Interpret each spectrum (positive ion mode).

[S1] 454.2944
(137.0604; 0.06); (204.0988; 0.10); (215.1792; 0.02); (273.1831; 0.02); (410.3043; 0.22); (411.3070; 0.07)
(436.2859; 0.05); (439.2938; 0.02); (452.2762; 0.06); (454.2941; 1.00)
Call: Likely formula C26H41NO4 ([M+Na]+, ion C26H41NNaO4+). This ion alone may not settle the call. RT 464 s.
Peak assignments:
m/z 215.1792 C16H23+
m/z 273.1831 C16H26NaO2+
m/z 410.3043 C25H41NNaO2+
m/z 454.2941 precursor

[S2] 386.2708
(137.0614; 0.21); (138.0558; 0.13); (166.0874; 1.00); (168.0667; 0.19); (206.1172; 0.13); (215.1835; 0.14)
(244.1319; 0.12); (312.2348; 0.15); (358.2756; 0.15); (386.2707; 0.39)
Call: Likely formula C24H35NO3 ([M+H]+, ion C24H36NO3+). RT 465 s.
Peak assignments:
m/z 138.0558 C7H8NO2+
m/z 166.0874 C9H12NO2+
m/z 168.0667 C8H10NO3+
m/z 206.1172 C12H16NO2+
m/z 358.2756 C23H36NO2+
m/z 386.2707 precursor

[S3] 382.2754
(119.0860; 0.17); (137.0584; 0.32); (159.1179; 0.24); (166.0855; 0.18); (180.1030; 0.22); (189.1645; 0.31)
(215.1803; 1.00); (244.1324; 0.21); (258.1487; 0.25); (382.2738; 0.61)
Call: Ion formula probably C25H36NO2+. RT 469 s.
Peak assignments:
m/z 119.0860 C9H11+
m/z 159.1179 C12H15+
m/z 180.1030 C10H14NO2+
m/z 189.1645 C14H21+
m/z 215.1803 C16H23+
m/z 258.1487 C16H20NO2+
m/z 382.2738 precursor

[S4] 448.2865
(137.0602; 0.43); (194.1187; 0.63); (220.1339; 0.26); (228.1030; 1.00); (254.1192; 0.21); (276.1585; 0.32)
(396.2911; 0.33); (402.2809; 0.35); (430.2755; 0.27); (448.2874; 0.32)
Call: Ion formula probably C29H38NO3+. RT 470 s.
Peak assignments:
m/z 194.1187 C11H16NO2+
m/z 220.1339 C13H18NO2+
m/z 228.1030 C14H14NO2+
m/z 254.1192 C16H16NO2+
m/z 402.2809 C28H36NO+
m/z 430.2755 C29H36NO2+
m/z 448.2874 precursor

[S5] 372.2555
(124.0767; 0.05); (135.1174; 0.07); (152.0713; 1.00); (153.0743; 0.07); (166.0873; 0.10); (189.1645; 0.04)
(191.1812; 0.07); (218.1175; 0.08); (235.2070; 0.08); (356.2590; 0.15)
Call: Likely formula C23H33NO3 ([M+H]+, ion C23H34NO3+). RT 474 s.
Peak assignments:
m/z 124.0767 C7H10NO+
m/z 135.1174 C10H15+
m/z 152.0713 C8H10NO2+
m/z 166.0873 C9H12NO2+
m/z 189.1645 C14H21+
m/z 218.1175 C13H16NO2+
m/z 235.2070 C16H27O+

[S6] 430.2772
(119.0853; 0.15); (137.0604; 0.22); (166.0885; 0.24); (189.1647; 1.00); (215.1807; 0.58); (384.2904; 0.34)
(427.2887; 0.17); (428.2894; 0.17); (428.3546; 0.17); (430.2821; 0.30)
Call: By mass alone: 119.0853 C9H11+. RT 474 s.

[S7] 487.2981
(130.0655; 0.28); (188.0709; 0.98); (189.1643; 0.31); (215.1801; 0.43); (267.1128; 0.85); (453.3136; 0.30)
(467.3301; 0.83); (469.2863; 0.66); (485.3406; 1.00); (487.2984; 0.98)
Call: Ion formula probably C31H39N2O3+. A better scan would help confirm this. RT 475 s.

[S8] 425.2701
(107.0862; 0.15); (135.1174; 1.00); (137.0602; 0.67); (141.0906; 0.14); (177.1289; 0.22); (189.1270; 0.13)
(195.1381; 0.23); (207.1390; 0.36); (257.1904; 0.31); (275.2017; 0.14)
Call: Likely formula C27H36O4 ([M+H]+, ion C27H37O4+). RT 476 s.
Peak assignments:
m/z 107.0862 C8H11+
m/z 135.1174 C10H15+
m/z 141.0906 C8H13O2+
m/z 189.1270 C13H17O+
m/z 195.1381 C12H19O2+
m/z 207.1390 C13H19O2+
m/z 257.1904 C18H25O+
m/z 275.2017 C18H27O2+

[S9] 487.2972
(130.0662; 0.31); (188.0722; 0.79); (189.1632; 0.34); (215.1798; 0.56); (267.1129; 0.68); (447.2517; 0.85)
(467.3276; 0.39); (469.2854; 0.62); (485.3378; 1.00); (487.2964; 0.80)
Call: Ion formula probably C31H39N2O3+. A better scan would help confirm this. RT 477 s.

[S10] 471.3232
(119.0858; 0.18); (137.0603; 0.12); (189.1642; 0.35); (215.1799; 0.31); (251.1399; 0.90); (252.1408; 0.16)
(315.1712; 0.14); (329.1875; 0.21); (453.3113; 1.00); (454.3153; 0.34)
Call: Ion formula probably C28H43N2O4+. RT 478 s.
Peak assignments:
m/z 119.0858 C9H11+
m/z 189.1642 C14H21+
m/z 215.1799 C16H23+
m/z 251.1399 C13H19N2O3+
m/z 315.1712 C18H23N2O3+
m/z 329.1875 C19H25N2O3+
m/z 453.3113 C28H41N2O3+

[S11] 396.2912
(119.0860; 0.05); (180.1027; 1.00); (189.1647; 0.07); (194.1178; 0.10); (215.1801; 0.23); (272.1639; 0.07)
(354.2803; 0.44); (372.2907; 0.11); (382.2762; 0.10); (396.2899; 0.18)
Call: Ion formula probably C26H38NO2+. RT 480 s.
Peak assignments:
m/z 119.0860 C9H11+
m/z 180.1027 C10H14NO2+
m/z 189.1647 C14H21+
m/z 194.1178 C11H16NO2+
m/z 215.1801 C16H23+
m/z 354.2803 C24H36NO+
m/z 382.2762 C25H36NO2+
m/z 396.2899 precursor

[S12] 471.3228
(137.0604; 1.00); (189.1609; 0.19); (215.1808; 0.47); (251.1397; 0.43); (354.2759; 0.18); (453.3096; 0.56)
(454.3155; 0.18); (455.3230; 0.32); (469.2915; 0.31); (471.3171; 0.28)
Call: Ion formula probably C28H43N2O4+. RT 480 s.
Peak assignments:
m/z 189.1609 C9H21N2O2+
m/z 215.1808 C16H23+
m/z 251.1397 C13H19N2O3+
Structure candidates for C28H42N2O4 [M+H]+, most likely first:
CCOC(=O)c1cnn(CC(=O)C2CCC3C4CCC5CC(C)(O)CCC5(C)C4CCC23C)c1 (0.14)
not listed (0.86)

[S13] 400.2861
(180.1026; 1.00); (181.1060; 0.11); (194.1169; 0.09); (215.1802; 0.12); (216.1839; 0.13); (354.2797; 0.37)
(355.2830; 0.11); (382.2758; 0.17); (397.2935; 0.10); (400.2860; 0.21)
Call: Ion formula probably C25H38NO3+. RT 481 s.
Peak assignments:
m/z 180.1026 C10H14NO2+
m/z 215.1802 C16H23+
m/z 354.2797 C24H36NO+
m/z 382.2758 C25H36NO2+
m/z 400.2860 precursor

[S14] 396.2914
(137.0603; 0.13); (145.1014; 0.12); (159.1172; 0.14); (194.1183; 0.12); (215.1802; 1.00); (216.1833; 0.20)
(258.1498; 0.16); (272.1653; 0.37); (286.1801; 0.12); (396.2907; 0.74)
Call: Ion formula probably C26H38NO2+. RT 481 s.
Peak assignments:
m/z 145.1014 C11H13+
m/z 159.1172 C12H15+
m/z 194.1183 C11H16NO2+
m/z 215.1802 C16H23+
m/z 258.1498 C16H20NO2+
m/z 272.1653 C17H22NO2+
m/z 286.1801 C18H24NO2+
m/z 396.2907 precursor

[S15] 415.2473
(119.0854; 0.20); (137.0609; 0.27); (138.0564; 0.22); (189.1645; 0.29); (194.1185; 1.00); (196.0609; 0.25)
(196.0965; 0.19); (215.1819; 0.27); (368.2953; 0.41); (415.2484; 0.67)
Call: By mass alone: 119.0854 C9H11+. RT 484 s.

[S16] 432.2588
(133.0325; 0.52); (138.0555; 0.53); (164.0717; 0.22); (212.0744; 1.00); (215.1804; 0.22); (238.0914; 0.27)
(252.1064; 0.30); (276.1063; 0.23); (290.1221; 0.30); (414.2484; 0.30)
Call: Losses from the precursor: H2O to 414.2484. By mass alone: 138.0555 C7H8NO2+. Formula candidates: C25H38NO3S+ (81% of fragment height). RT 486 s.

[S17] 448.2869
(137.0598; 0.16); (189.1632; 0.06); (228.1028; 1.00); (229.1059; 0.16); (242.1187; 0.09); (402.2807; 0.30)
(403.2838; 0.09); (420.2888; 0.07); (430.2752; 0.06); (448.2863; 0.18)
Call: Ion formula probably C29H38NO3+. RT 487 s.
Peak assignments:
m/z 228.1028 C14H14NO2+
m/z 242.1187 C15H16NO2+
m/z 402.2807 C28H36NO+
m/z 430.2752 C29H36NO2+
m/z 448.2863 precursor

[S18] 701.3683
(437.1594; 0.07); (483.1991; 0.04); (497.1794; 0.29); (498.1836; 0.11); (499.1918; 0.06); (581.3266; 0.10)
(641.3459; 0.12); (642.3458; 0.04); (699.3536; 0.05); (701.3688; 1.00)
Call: Ion formula probably C40H54NaO9+. RT 490 s.
Peak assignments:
m/z 483.1991 C25H32NaO8+
m/z 497.1794 C25H30NaO9+
m/z 641.3459 C38H50NaO7+
m/z 701.3688 precursor

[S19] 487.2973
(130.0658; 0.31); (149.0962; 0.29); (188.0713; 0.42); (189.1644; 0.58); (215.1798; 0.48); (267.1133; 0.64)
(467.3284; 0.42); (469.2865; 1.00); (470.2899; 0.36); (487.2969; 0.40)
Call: Ion formula probably C31H39N2O3+. A better scan would help confirm this. RT 491 s.
Peak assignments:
m/z 130.0658 C9H8N+
m/z 149.0962 C10H13O+
m/z 188.0713 C11H10NO2+
m/z 189.1644 C14H21+
m/z 215.1798 C16H23+
m/z 267.1133 C16H15N2O2+
m/z 469.2865 C31H37N2O2+
m/z 487.2969 precursor

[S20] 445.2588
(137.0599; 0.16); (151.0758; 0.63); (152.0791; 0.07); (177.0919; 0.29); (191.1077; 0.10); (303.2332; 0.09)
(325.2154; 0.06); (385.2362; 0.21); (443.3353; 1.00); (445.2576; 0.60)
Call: Likely formula C24H38O6 ([M+Na]+, ion C24H38NaO6+). RT 491 s.
Peak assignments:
m/z 151.0758 C9H11O2+
m/z 177.0919 C11H13O2+
m/z 191.1077 C12H15O2+
m/z 303.2332 C20H31O2+
m/z 325.2154 C20H30NaO2+
m/z 385.2362 C22H34NaO4+
m/z 445.2576 precursor
Structure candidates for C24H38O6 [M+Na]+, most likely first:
[3-acetyloxy-1-(3,4-dimethoxyphenyl)dodecan-5-yl] acetate, CCCCCCCC(CC(CCc1ccc(OC)c(OC)c1)OC(C)=O)OC(C)=O (0.49)
not listed (0.51)

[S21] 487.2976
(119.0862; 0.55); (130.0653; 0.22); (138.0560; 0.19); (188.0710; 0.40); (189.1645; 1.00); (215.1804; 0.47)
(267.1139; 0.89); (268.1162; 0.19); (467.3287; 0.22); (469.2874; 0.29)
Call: Ion formula probably C31H39N2O3+. A better scan would help confirm this. RT 493 s.
Peak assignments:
m/z 119.0862 C9H11+
m/z 130.0653 C9H8N+
m/z 138.0560 C7H8NO2+
m/z 188.0710 C11H10NO2+
m/z 189.1645 C14H21+
m/z 215.1804 C16H23+
m/z 267.1139 C16H15N2O2+
m/z 469.2874 C31H37N2O2+

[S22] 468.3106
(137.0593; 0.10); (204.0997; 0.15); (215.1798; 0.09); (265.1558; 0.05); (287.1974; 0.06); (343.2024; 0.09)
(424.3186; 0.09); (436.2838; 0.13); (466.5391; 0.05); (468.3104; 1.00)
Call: Ion formula probably C27H43NNaO4+. RT 498 s.
Peak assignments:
m/z 204.0997 C10H15NNaO2+
m/z 215.1798 C16H23+
m/z 424.3186 C26H43NNaO2+
m/z 436.2838 C26H39NNaO3+
m/z 468.3104 precursor

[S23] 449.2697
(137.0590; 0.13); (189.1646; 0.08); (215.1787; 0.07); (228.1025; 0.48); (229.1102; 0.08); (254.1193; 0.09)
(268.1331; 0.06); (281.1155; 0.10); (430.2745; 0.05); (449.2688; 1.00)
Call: Unassigned. RT 499 s.

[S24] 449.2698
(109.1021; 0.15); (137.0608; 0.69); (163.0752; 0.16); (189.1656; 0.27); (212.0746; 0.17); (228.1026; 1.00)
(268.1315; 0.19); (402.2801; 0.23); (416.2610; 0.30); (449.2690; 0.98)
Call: By mass alone: 109.1021 C8H13+. RT 501 s.

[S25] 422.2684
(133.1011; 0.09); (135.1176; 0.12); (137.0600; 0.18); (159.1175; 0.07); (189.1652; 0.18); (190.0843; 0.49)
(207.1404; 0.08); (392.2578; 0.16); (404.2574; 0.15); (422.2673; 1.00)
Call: Ion formula probably C25H37NNaO3+. This ion alone may not settle the call. RT 502 s.
Peak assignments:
m/z 133.1011 C10H13+
m/z 135.1176 C10H15+
m/z 159.1175 C12H15+
m/z 189.1652 C14H21+
m/z 190.0843 C9H13NNaO2+
m/z 392.2578 C24H35NNaO2+
m/z 404.2574 C25H35NNaO2+
m/z 422.2673 precursor

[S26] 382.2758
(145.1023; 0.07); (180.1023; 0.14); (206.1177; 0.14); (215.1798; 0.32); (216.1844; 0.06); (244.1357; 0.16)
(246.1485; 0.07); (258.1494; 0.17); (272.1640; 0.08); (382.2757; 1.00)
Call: Ion formula probably C25H36NO2+. RT 504 s.
Peak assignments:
m/z 145.1023 C11H13+
m/z 180.1023 C10H14NO2+
m/z 206.1177 C12H16NO2+
m/z 215.1798 C16H23+
m/z 246.1485 C15H20NO2+
m/z 258.1494 C16H20NO2+
m/z 382.2757 precursor

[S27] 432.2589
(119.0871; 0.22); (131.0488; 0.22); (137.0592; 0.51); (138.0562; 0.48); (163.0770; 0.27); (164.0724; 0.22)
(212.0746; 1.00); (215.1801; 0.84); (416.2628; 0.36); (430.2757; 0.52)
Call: Unknown. RT 504 s.

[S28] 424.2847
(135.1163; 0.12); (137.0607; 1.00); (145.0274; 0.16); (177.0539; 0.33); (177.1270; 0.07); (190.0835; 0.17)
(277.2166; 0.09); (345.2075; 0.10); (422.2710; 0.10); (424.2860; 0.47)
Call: Ion formula probably C25H39NNaO3+. This ion alone may not settle the call. RT 514 s.
Peak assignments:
m/z 135.1163 C10H15+
m/z 145.0274 C7H6NaO2+
m/z 177.1270 C12H17O+
m/z 190.0835 C9H13NNaO2+
m/z 277.2166 C18H29O2+
m/z 424.2860 precursor

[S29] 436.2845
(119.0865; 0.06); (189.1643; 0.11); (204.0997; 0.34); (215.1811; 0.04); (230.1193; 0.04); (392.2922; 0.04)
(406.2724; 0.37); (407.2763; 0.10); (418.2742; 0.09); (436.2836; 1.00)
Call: Likely formula C26H39NO3 ([M+Na]+, ion C26H39NNaO3+). This ion alone may not settle the call. RT 517 s.
Peak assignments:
m/z 119.0865 C9H11+
m/z 189.1643 C14H21+
m/z 204.0997 C10H15NNaO2+
m/z 392.2922 C25H39NNaO+
m/z 406.2724 C25H37NNaO2+
m/z 418.2742 C26H37NNaO2+
m/z 436.2836 precursor

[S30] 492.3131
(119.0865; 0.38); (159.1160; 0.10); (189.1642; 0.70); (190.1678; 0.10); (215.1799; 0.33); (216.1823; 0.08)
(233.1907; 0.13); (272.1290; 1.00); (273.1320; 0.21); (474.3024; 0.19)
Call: Losses from the precursor: H2O to 474.3024. By mass alone: 119.0865 C9H11+. RT 517 s.

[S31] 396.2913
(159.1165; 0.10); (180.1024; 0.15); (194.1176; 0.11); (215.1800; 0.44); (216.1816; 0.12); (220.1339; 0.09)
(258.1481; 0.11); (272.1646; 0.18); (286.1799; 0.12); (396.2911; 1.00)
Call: Ion formula probably C26H38NO2+. RT 518 s.
Peak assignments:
m/z 159.1165 C12H15+
m/z 180.1024 C10H14NO2+
m/z 194.1176 C11H16NO2+
m/z 215.1800 C16H23+
m/z 220.1339 C13H18NO2+
m/z 272.1646 C17H22NO2+
m/z 286.1799 C18H24NO2+
m/z 396.2911 precursor

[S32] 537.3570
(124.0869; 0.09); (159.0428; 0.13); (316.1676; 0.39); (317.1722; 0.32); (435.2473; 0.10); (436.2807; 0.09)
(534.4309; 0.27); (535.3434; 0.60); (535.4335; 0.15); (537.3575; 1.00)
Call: By mass alone: 124.0869 C6H10N3+. RT 519 s.

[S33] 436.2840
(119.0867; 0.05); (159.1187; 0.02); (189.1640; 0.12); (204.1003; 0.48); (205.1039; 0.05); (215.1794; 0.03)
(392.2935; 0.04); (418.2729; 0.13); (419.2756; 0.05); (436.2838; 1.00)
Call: Likely formula C26H39NO3 ([M+Na]+, ion C26H39NNaO3+). Likely class: Prenol lipids. This ion alone may not settle the call. RT 520 s.
Peak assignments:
m/z 119.0867 C9H11+
m/z 189.1640 C14H21+
m/z 204.1003 C10H15NNaO2+
m/z 215.1794 C16H23+
m/z 392.2935 C25H39NNaO+
m/z 418.2729 C26H37NNaO2+
m/z 436.2838 precursor

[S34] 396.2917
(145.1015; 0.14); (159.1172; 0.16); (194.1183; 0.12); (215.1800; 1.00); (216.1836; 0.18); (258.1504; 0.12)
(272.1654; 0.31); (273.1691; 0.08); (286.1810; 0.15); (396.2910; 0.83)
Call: Ion formula probably C26H38NO2+. RT 520 s.
Peak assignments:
m/z 145.1015 C11H13+
m/z 159.1172 C12H15+
m/z 194.1183 C11H16NO2+
m/z 215.1800 C16H23+
m/z 258.1504 C16H20NO2+
m/z 272.1654 C17H22NO2+
m/z 286.1810 C18H24NO2+
m/z 396.2910 precursor

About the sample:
Source given for the study: food metagenome
Mass spectrometer: maXis
Preparation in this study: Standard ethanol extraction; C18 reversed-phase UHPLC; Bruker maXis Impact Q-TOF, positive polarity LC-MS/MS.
Study design: Untargeted metabolomics survey of many fruits, vegetables and herbs as part of the Global FoodOmics project. Each food item is extracted with ethanol and profiled by LC-MS/MS, with solvent blanks between samples.
Extract: ethanol
Method: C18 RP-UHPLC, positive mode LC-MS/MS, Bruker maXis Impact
Material: raw ginger
Study: GFOP - Food - Plate2 fruit vegetable
Repository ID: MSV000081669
